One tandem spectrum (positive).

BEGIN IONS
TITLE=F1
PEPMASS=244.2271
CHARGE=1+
55.054 5 C4H7+
57.070 11 C4H9+
59.049 6 C3H7O+
67.054 5 C5H7+
69.070 13 C5H9+
81.069 7 C6H9+
83.086 16 C6H11+
84.959 14
90.976 9
93.070 13 C7H9+
95.085 76 C7H11+
97.065 24 C6H9O+
107.085 23 C8H11+
109.101 47 C8H13+
111.080 5 C7H11O+
121.101 21 C9H13+
123.118 5
125.096 16 C8H13O+
135.117 100
149.132 10 C11H17+
151.148 10 C11H19+
153.127 54
157.097 44
180.174 5 C12H22N+
181.916 6
191.178 19 C14H23+
198.982 12
201.025 11
209.189 19 C14H25O+
212.051 4
212.946 5
213.041 7
216.978 8
217.032 11
226.178 17
231.044 18
END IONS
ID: Likely formula C14H26O2 ([M+NH4]+, ion C14H30NO2+). (p = 0.81). tR 13.3 min.
Candidates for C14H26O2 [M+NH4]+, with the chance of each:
  2,4,7,9-Tetramethyl-5-decyne-4,7-diol, CC(C)CC(C)(O)C#CC(C)(O)CC(C)C 10%
  2-methylpropyl dec-9-enoate, C=CCCCCCCCC(=O)OCC(C)C 7%
  not listed 83%

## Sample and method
Organism: Mus musculus
Acquired on: Q Exactive HF
Sample metadata: material: pancreatic islets
Title: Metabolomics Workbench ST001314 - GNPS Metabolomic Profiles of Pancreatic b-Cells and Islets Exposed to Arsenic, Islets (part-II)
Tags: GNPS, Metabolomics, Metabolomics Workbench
